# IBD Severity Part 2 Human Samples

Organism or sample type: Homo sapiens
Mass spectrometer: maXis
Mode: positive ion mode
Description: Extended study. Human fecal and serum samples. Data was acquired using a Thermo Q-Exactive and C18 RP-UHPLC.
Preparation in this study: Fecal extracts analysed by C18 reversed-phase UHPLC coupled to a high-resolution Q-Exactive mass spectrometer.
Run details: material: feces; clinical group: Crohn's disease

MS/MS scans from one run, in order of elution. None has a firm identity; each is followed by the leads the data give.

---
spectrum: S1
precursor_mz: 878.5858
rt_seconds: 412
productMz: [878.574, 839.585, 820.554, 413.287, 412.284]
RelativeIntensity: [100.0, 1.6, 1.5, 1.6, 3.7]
Best ion formula, uncertain: C50H81NNaO10+. This ion alone may not settle the call.

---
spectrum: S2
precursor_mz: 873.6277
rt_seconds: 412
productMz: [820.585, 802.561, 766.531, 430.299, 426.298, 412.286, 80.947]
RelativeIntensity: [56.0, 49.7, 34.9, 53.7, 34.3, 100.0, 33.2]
Best ion formula, uncertain: C50H85N2O10+. This ion alone may not settle the call.
Peaks: 820.585: C47H82NO10+ loss of C3H3N; 802.561: C50H76NO7+ loss of H9NO3; 426.298: C27H40NO3+

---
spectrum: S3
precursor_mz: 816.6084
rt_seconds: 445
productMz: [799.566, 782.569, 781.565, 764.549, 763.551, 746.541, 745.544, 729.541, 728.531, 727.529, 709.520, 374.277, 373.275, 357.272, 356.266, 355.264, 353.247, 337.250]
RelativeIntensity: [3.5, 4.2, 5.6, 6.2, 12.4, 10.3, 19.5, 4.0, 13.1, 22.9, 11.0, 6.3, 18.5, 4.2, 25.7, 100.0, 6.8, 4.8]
Likely formula C48H78O9 ([M+NH4]+, ion C48H82NO9+).
Structure candidates for C48H78O9 [M+NH4]+, most likely first: CC(CCC(=O)OC1CCC2(C)C(C1)CC(O)C1C2CC(O)C2(C)C(C(C)CCC(=O)O)CCC12)C1CCC2C3C(O)CC4CC(O)CCC4(C)C3CC(O)C12C, p=45%; CC(CCC(=O)OC(=O)CCC(C)C1CCC2C3C(O)CC4CC(O)CCC4(C)C3CC(O)C12C)C1CCC2C3C(O)CC4CC(O)CCC4(C)C3CC(O)C12C, p=9%; CC(CCC(=O)O)C1CCC2C3C(O)CC4CCCC(C5CC(O)CC6CC(O)C7C8CCC(C(C)CCC(=O)O)C8(C)C(O)CC7C65C)C4(C)C3CC(O)C12C, p=6%; something else, p=40%
Peaks: 781.565: C48H77O8+ loss of H2O + NH3; 764.549: C47H74NO7+ loss of CH8O2; 763.551: C48H75O7+ loss of 2 H2O + NH3; 727.529: C48H71O5+ loss of H11NO4; 709.520: C41H73O9+; 355.264: C24H35O2+; 353.247: C24H33O2+; 337.250: C24H33O+

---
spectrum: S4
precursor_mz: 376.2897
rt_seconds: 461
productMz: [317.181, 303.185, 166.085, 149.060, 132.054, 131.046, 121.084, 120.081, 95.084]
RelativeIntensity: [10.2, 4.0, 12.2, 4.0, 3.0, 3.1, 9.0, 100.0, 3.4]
Tentatively N-Tetradecanoylphenylalanine, CCCCCCCCCCCCCC(=O)NC(Cc1ccccc1)C(=O)O or a related isomer (C23H37NO3, [M+H]+). Likely class: Carboxylic acids and derivatives.
Structure candidates for C23H37NO3 [M+H]+, most likely first: N-Tetradecanoylphenylalanine, CCCCCCCCCCCCCC(=O)NC(Cc1ccccc1)C(=O)O, p=51%; something else, p=49%
Peaks: 166.085: C9H12NO2+; 149.060: C9H9O2+; 120.081: C8H10N+

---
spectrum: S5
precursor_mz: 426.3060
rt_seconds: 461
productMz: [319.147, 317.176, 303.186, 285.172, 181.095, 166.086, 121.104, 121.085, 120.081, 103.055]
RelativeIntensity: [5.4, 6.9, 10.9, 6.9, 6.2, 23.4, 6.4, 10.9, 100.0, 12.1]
Likely formula C27H39NO3 ([M+H]+, ion C27H40NO3+). Likely class: Carboxylic acids and derivatives.
Peaks: 166.086: C9H12NO2+; 120.081: C8H10N+; 103.055: C8H7+

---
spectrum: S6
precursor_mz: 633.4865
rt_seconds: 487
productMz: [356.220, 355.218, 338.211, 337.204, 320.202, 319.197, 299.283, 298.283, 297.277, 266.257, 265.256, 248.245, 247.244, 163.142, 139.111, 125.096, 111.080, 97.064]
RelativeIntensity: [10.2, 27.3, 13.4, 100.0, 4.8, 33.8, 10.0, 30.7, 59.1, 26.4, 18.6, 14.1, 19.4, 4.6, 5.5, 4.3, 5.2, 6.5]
Best ion formula, uncertain: C35H69O7S+.
Peaks: 337.204: C16H33O5S+; 297.277: C19H37O2+; 139.111: C9H15O+; 125.096: C8H13O+; 111.080: C7H11O+; 97.064: C6H9O+

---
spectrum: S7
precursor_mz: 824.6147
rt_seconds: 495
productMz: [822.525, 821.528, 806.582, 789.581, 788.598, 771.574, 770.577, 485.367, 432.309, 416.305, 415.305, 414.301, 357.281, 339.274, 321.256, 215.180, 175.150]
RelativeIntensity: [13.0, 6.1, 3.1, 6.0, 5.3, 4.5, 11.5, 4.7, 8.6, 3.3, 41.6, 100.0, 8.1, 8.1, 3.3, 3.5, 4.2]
Likely formula C50H81NO8 ([M+H]+, ion C50H82NO8+). Likely class: Steroids and steroid derivatives.
Structure candidates for C50H81NO8 [M+H]+, most likely first: CC(CCC(=O)OC1CCC2(C)C(C1)CC(O)C1C2CCC2(C)C(C(C)CCC(=O)NCC(=O)O)CCC12)C1CCC2C3C(O)CC4CC(O)CCC4(C)C3CCC12C (in silico), p=18%; CC(CCC(=O)OC1CCC2(C)C(C1)CC(O)C1C2CCC2(C)C(C(C)CCC(=O)NCC(=O)O)CCC12)C1CCC2C3CC(O)C4CC(O)CCC4(C)C3CCC12C (in silico), p=7%; something else, p=75%
Peaks: 771.574: C47H79O8+ loss of C3H3N; 432.309: C26H42NO4+; 414.301: C26H40NO3+; 357.281: C24H37O2+
